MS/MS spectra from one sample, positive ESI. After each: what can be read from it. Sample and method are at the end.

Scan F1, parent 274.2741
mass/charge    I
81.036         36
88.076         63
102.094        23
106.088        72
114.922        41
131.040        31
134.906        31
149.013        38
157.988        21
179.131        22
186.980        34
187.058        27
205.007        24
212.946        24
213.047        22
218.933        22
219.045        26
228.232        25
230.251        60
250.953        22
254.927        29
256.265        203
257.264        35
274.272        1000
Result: Mass differences fit C2H6O to 228.232. Fragments with one fitting formula: 88.076 C4H10NO+. No formula scored well. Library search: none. tR 5.3 min.

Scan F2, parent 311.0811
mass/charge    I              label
92.050         70             C6H6N+ (*c1ccc(N)cc1)
108.045        381            C6H6NO+
109.048        22
110.061        20
127.051        36
141.053        73
154.061        113            C6H8N3O2+ (*Nc1cc(OC)nc(OC)n1)
155.068        62
156.011        229            C6H6NO2S+ (*S(=O)(=O)c1ccc(N)cc1)
156.077        1000           C6H10N3O2+ (*Nc1cc(OC)nc(OC)n1)
157.048        32
157.080        69
173.058        130            C9H7N3O+•
218.023        85             C6H8N3O4S+ (*S(=O)(=O)Nc1cc(OC)nc(OC)n1)
230.081        71
245.103        120            C12H13N4O2+
311.081        142            C12H15N4O4S+ precursor
Result: [M+H]+ of C12H14N4O4S, probably Sulfadimethoxine, COc1cc(NS(=O)(=O)c2ccc(N)cc2)nc(OC)n1. Likely class: Benzene and substituted derivatives. tR 3.9 min.
Possible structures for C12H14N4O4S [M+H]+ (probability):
- Sulfadimethoxine, COc1cc(NS(=O)(=O)c2ccc(N)cc2)nc(OC)n1 0.78
- sulphamoprine, COc1cc(OC)nc(NS(=O)(=O)c2ccc(N)cc2)n1 0.09
- Sulfadoxine, COc1ncnc(NS(=O)(=O)c2ccc(N)cc2)c1OC 0.05
- none of these 0.08

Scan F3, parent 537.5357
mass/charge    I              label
115.968        28
175.000        32
254.261        20
281.296        153            C18H37N2+
282.279        1000           C18H36NO+
283.282        220
284.286        58
299.306        193            C18H39N2O+
300.305        29
366.132        20
537.536        38             C34H69N2O2+ precursor
Result: Tentatively N-[2-(hexadecanoylamino)ethyl]hexadecanamide, CCCCCCCCCCCCCCCC(=O)NCCNC(=O)CCCCCCCCCCCCCCC or a related isomer (C34H68N2O2, [M+H]+). A better scan would help confirm this. tR 11.3 min.
Possible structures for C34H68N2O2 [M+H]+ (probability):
- N-[2-(hexadecanoylamino)ethyl]hexadecanamide, CCCCCCCCCCCCCCCC(=O)NCCNC(=O)CCCCCCCCCCCCCCC 0.70
- none of these 0.30

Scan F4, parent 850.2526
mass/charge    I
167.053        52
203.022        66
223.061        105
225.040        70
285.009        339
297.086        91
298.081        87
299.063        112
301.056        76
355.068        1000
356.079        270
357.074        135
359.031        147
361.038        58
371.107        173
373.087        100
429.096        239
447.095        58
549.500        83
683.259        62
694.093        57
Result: Reads as siloxane background ion. tR 10.4 min.

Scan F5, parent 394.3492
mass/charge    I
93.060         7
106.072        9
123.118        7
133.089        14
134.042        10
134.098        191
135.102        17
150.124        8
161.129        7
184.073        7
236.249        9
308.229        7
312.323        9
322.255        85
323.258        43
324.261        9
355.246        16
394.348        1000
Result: The ion is C28H44N+. A better scan would help confirm this. tR 9.9 min.

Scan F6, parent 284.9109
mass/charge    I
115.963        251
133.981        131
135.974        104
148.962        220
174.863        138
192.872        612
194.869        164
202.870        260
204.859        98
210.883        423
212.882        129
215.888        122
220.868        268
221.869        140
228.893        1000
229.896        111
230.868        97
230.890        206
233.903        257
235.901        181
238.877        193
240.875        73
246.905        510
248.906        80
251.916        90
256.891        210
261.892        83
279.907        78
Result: Reads as inorganic or metal-containing ion. tR 10.8 min.

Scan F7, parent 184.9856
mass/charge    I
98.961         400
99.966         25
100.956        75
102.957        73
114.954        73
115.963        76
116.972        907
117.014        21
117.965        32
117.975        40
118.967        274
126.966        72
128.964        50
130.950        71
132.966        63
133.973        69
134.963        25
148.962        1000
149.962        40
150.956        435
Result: Reads as inorganic or metal-containing ion. tR 12.2 min.

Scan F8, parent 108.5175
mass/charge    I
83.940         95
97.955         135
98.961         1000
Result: Reads as inorganic or metal-containing ion. tR 12.2 min.

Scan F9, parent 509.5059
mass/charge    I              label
95.097         94
170.998        76
210.043        81
213.050        79
226.214        73
253.261        79
254.248        945            C16H32NO+
271.277        163
272.279        69
281.293        179
282.279        1000           C18H36NO+
283.288        163
298.894        71
300.299        90
310.328        93
314.816        73
318.793        126
336.805        109
337.814        79
339.185        128
363.785        213
381.802        176
397.794        99
408.792        76
415.819        78
426.795        125
453.781        110
471.806        73
Result: Tentative composition C32H65N2O2+. A better scan would help confirm this. tR 10.5 min.

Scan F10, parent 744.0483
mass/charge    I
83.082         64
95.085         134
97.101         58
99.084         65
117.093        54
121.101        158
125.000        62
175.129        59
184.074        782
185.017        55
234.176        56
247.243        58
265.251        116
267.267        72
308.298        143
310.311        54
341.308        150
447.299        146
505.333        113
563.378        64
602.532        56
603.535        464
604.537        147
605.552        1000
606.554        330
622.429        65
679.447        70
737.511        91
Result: Fragments with one fitting formula: 121.101 C9H13+, 97.101 C7H13+, 95.085 C7H11+. No formula scored well. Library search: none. tR 9.4 min.

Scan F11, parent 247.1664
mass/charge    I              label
107.061        113
124.087        1000           C6H10N3+
125.089        53
146.073        29
148.087        173            C8H10N3+
149.091        29
165.115        47
189.111        22
Result: The ion is C12H19N6+. A better scan would help confirm this. tR 12.2 min.

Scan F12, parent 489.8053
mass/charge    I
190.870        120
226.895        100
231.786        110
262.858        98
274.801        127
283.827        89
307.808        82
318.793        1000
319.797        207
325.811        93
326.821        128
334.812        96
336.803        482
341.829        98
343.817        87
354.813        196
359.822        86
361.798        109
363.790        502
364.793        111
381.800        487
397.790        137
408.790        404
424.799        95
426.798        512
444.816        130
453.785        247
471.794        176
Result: Reads as inorganic or metal-containing ion. tR 12.1 min.

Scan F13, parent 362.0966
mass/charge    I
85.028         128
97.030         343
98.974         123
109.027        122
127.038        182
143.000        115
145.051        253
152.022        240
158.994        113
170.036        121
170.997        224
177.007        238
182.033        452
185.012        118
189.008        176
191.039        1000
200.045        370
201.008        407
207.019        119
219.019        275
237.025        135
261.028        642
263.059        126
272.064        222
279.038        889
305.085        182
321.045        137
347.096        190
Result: Mass differences fit C6H10O5 to 200.045, C6H12O6 to 182.033. Fragments with one fitting formula: 85.028 C4H5O2+. No formula scored well. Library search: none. tR 0.2 min.

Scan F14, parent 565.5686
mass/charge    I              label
184.079        70
205.014        61
239.998        63
261.025        47
281.297        115
282.280        740            C18H36NO+
283.288        179
284.285        119
284.813        44
284.995        59
299.311        157
300.323        53
309.325        181            C20H41N2+
310.310        1000           C20H40NO+
311.313        160
327.339        138            C20H43N2O+
328.361        79
381.765        47
412.274        55
477.230        47
506.348        51
562.345        62
565.565        92             C36H73N2O2+ precursor
Result: [M+H]+ of C36H72N2O2; probably N-[2-(hexadecanoylamino)ethyl]octadecanamide, CCCCCCCCCCCCCCCCCC(=O)NCCNC(=O)CCCCCCCCCCCCCCC or a near isomer. A better scan would help confirm this. tR 9.1 min.
Possible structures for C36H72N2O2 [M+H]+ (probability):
- N-[2-(hexadecanoylamino)ethyl]octadecanamide, CCCCCCCCCCCCCCCCCC(=O)NCCNC(=O)CCCCCCCCCCCCCCC 0.72
- none of these 0.28

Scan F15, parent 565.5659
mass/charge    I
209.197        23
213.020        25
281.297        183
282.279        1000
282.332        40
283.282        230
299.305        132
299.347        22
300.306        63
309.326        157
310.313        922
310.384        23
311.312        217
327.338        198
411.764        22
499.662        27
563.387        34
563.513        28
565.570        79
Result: Tentative composition C36H73N2O2+. This spectrum alone may not be enough to confirm it. tR 9.6 min.

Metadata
Acquired on: maXis
Method: positive ESI, C18 RP-UPLC, maXis Impact, methanol blank
Run type: blank
Keywords: breast milk, GNPS, SEED CMI
Accession: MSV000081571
